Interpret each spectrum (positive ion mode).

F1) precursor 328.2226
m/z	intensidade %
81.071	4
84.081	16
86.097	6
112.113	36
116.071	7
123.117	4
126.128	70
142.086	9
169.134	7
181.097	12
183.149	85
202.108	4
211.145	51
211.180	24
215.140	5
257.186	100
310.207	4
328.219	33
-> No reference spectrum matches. Candidate ion formulas, none certain: C16H30N3O4+ (score 0.30, explains 93%). Low-mass fragments fit 126.128 C8H16N+, 116.071 C5H10NO2+, 112.113 C7H14N+, 86.097 C5H12N+, 84.081 C5H10N+. Retention time: 4.1 min.

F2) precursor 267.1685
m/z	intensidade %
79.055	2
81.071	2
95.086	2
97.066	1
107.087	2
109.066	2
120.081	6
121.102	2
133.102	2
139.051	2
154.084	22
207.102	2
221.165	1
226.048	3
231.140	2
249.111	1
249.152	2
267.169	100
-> [M+Na]+ of C12H24N2O3; a weak lead is Leucylleucine, CC(C)CC(N)C(=O)NC(CC(C)C)C(=O)O or something close to it. Likely class: Carboxylic acids and derivatives. (p = 0.58). Retention time: 4.3 min.
Possible structures for C12H24N2O3 [M+Na]+ (probability): Leucylleucine, CC(C)CC(N)C(=O)NC(CC(C)C)C(=O)O 0.25; H-Ile-Leu-OH, CCC(C)C(N)C(=O)NC(CC(C)C)C(=O)O 0.13; Isoleucylisoleucine, CCC(C)C(N)C(=O)NC(C(=O)O)C(C)CC 0.07; H-Leu-Ile-OH, CCC(C)C(NC(=O)C(N)CC(C)C)C(=O)O 0.03; something else 0.52
Peak assignments: 79.055 C6H7+; 81.071 C6H9+; 95.086 C7H11+; 97.066 C6H9O+; 107.087 C8H11+; 109.066 C7H9O+; 120.081 C8H10N+; 121.102 C9H13+; 133.102 C10H13+; 154.084 C6H13NNaO2+; 267.169 precursor

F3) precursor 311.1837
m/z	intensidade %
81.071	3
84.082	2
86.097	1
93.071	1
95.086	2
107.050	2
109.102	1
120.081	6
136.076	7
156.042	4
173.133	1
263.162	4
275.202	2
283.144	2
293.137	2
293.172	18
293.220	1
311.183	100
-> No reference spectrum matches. No confident formula. Low-mass fragments fit 173.133 C13H17+, 120.081 C8H10N+, 109.102 C8H13+, 107.050 C7H7O+, 95.086 C7H11+, 93.071 C7H9+, 86.097 C5H12N+, 84.082 C5H10N+, 81.071 C6H9+. Retention time: 4.2 min.

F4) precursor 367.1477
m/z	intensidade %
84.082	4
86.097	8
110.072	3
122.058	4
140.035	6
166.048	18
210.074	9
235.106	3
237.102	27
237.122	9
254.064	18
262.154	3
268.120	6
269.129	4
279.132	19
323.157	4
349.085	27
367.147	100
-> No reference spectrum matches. No confident formula. Losses from the precursor: CO2 to 323.157, C5H8O4 to 235.106. Low-mass fragments fit 140.035 C6H6NO3+, 86.097 C5H12N+, 84.082 C5H10N+. Retention time: 4.0 min.

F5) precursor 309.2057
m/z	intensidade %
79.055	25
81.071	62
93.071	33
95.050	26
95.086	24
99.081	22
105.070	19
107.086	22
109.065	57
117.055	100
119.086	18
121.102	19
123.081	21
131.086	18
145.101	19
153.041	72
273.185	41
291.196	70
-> Ion formula probably C18H29O4+. (p = 0.74). Retention time: 4.4 min.
Peak assignments: 79.055 C6H7+; 81.071 C6H9+; 93.071 C7H9+; 95.050 C6H7O+; 95.086 C7H11+; 99.081 C6H11O+; 105.070 C8H9+; 107.086 C8H11+; 109.065 C7H9O+; 117.055 C5H9O3+; 119.086 C9H11+; 121.102 C9H13+; 123.081 C8H11O+; 131.086 C10H11+; 145.101 C11H13+; 273.185 C18H25O2+ (loss of 2 H2O); 291.196 C18H27O3+ (loss of H2O)

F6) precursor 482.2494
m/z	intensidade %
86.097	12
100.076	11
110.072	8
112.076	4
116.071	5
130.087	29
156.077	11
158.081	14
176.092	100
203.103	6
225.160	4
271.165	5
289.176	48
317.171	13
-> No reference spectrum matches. Candidate ion formulas, none certain: C23H36N3O8+ (score 0.17, explains 98%). Low-mass fragments fit 156.077 C6H10N3O2+, 130.087 C6H12NO2+, 100.076 C5H10NO+, 86.097 C5H12N+. Retention time: 4.0 min.

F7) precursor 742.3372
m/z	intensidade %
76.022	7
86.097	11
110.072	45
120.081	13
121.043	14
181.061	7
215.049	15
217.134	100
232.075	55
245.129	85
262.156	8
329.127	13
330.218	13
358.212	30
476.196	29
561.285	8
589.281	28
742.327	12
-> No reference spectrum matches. No confident formula. Low-mass fragments fit 120.081 C8H10N+, 86.097 C5H12N+. Retention time: 3.9 min.

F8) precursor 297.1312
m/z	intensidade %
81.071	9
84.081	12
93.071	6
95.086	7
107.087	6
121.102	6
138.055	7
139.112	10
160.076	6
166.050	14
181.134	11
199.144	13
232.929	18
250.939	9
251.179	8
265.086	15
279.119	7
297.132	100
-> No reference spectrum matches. No confident formula. Low-mass fragments fit 139.112 C9H15O+, 138.055 C7H8NO2+, 121.102 C9H13+, 107.087 C8H11+, 95.086 C7H11+, 93.071 C7H9+, 84.081 C5H10N+, 81.071 C6H9+. Retention time: 4.3 min.

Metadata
Organism: Mus musculus
MS platform: Q Exactive
Preparation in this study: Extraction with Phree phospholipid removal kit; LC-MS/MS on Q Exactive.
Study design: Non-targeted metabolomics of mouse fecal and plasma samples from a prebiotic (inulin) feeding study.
Extract: Phree phospholipid removal kit
Treatment: inulin prebiotic
Material: feces
Project: Plasma and Fecal Samples
